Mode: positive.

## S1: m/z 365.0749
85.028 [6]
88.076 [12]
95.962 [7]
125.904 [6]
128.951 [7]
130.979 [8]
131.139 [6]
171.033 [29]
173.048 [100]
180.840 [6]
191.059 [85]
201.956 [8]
Fragments with one fitting formula: 88.076 C4H10NO+, 85.028 C4H5O2+. No confident formula. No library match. Retention time: 116 s.

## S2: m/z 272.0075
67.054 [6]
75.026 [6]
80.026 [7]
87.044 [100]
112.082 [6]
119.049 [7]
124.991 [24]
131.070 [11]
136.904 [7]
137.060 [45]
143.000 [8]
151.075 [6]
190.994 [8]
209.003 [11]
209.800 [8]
Fragments with one fitting formula: 87.044 C4H7O2+, 67.054 C5H7+. No confident formula. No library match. Retention time: 114 s.

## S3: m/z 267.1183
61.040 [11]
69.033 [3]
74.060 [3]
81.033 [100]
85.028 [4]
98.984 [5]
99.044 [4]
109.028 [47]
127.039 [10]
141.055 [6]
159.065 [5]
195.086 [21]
Ion formula probably C9H19N2O7+. (p = 0.51). Retention time: 88 s.
Annotated peaks: 81.033 C5H5O+; 109.028 C6H5O2+; 127.039 C6H7O3+; 141.055 C7H9O3+; 159.065 C7H11O4+; 195.086 C7H15O6+ (loss of C2H4N2O)

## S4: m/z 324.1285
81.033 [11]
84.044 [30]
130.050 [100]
Ion formula probably C12H22NO9+. (p = 0.53). Retention time: 99 s.
Possible structures for C12H21NO9 [M+H]+ (probability): COC(CO)C(O)C1OC(O)(C(=O)O)CC(O)C1NC(C)=O: 35%; not listed: 65%
Annotated peaks: 81.033 C5H5O+; 84.044 C4H6NO+; 130.050 C5H8NO3+

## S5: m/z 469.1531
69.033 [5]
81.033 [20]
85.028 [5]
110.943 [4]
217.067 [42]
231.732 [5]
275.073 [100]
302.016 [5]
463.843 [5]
Fragments with one fitting formula: 81.033 C5H5O+. Ranked ion formulas (unconfirmed): C23H25N4O5S+ (74% of fragment height); C16H30NaO14+ (74% of fragment height). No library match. Retention time: 85 s.

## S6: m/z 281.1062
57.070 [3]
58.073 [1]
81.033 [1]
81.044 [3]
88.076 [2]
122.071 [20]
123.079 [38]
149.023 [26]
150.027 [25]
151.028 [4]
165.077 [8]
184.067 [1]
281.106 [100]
Fragments with one fitting formula: 122.071 C6H8N3+, 88.076 C4H10NO+, 81.044 C4H5N2+, 57.070 C4H9+. No confident formula. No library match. Retention time: 89 s.

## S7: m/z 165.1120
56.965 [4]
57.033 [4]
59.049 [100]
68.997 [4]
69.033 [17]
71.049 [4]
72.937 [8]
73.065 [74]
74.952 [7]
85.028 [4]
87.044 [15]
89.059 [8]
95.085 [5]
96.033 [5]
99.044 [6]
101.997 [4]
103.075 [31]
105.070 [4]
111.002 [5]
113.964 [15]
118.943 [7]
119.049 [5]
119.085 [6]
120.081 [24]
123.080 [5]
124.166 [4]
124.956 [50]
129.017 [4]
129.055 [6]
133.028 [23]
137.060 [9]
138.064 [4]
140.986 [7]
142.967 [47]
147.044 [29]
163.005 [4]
Fragments with one fitting formula: 120.081 C8H10N+, 103.075 C5H11O2+, 89.059 C4H9O2+, 73.065 C4H9O+, 59.049 C3H7O+. Commonly read as 120.081 (phenylalanine immonium), though other structures fit. No confident formula. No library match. Retention time: 120 s.

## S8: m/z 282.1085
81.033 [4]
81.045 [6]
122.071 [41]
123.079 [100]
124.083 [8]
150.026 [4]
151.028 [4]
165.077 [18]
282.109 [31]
Ranked ion formulas (unconfirmed): C12H16N3O5+ (73% of fragment height); C13H20N3S2+ (67% of fragment height). If right, neutral C12H15N3O5, [M+H]+. Under C12H16N3O5+: fragment formulas: 122.071 C6H8N3+, 81.045 C4H5N2+, 81.033 C5H5O+. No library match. Retention time: 91 s.

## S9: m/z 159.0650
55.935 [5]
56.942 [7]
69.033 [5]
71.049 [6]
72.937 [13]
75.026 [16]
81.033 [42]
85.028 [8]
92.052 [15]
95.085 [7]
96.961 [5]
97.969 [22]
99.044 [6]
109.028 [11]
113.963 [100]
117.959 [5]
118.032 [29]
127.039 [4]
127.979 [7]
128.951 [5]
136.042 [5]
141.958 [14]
C7H11O4+; most likely C7H10O4 as [M+H]+. No structure assigned. Much of the strong signal is not assigned to this ion. Retention time: 96 s.

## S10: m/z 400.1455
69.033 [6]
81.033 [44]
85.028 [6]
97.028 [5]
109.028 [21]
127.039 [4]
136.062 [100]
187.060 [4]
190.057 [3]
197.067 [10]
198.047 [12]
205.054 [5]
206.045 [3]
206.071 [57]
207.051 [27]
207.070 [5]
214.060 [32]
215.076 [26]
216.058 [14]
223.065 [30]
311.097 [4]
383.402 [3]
Ion formula probably C15H22N5O8+. (p = 0.62). Retention time: 93 s.
Possible structures for C15H21N5O8 [M+H]+ (probability): Nc1ncnc2c1ncn2C1OC(CO)C(O)C1OC1OC(CO)C(O)C1O: 23%; Ribosyladenosine, Nc1ncnc2c1ncn2C1(C2OC(CO)C(O)C2O)OC(CO)C(O)C1O: 7%; Nc1ncnc2c1ncn2C1OC(COC2OC(CO)C(O)C2O)C(O)C1O: 7%; Nc1ncnc2c1ncn2C1OC(CO)C(OC2OC(CO)C(O)C2O)C1O: 4%; not listed: 59%
Annotated peaks: 69.033 C4H5O+; 81.033 C5H5O+; 85.028 C4H5O2+; 97.028 C5H5O2+; 109.028 C6H5O2+; 127.039 C6H7O3+; 136.062 C5H6N5+; 197.067 C7H9N4O3+; 206.071 C13H8N3+; 207.051 C8H7N4O3+; 311.097 C12H15N4O6+ (loss of C3H7NO2)

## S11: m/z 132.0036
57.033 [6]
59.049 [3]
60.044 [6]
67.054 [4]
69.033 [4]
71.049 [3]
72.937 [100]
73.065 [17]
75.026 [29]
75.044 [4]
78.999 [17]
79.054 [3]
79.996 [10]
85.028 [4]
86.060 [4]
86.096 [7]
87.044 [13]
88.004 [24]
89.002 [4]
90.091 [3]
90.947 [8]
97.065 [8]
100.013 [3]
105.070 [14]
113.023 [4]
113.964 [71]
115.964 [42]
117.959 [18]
No confident formula. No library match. Retention time: 117 s.

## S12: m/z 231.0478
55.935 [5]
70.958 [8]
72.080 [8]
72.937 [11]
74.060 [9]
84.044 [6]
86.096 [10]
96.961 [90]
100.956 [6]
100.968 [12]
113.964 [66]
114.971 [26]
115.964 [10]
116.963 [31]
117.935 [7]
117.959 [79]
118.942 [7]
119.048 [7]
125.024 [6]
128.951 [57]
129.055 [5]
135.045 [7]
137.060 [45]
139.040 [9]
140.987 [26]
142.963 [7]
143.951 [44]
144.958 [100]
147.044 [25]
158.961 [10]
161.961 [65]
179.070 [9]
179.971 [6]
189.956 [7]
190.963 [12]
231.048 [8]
Likely inorganic or metal-containing ion. (p = 0.65). Retention time: 100 s.

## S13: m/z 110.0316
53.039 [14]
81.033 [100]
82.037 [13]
The ion is C6H5O2+. What was isolated is the M+1 isotope of that ion. (p = 0.98). Retention time: 90 s.

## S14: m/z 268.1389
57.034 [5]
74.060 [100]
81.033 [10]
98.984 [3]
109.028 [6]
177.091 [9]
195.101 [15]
Tentatively voglibose, OCC(CO)NC1CC(O)(CO)C(O)C(O)C1O or a related isomer (C10H21NO7, [M+H]+). (p = 0.63). Retention time: 98 s.
Possible structures for C10H21NO7 [M+H]+ (probability): voglibose, OCC(CO)NC1CC(O)(CO)C(O)C(O)C1O: 43%; COC1OC(COCC(O)CN)C(O)C(O)C1O: 4%; not listed: 53%
Annotated peaks: 57.034 C3H5O+; 74.060 C3H8NO+; 81.033 C5H5O+; 109.028 C6H5O2+

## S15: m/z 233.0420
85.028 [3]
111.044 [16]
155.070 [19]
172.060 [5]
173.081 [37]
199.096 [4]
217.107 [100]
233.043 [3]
The ion is C7H14KO6+. Another ion of the same compound would help confirm this. Much of the strong signal is not assigned to this ion. Retention time: 92 s.

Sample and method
Organisms in the study include: Aspergillaceae sp., Meruliaceae sp.
MS platform: Q Exactive Plus
Material: unwetted wood shavings
Extract: 50/50 methanol/water
Project: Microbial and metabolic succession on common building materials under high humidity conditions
Tags: metabolomics, built environment, wood
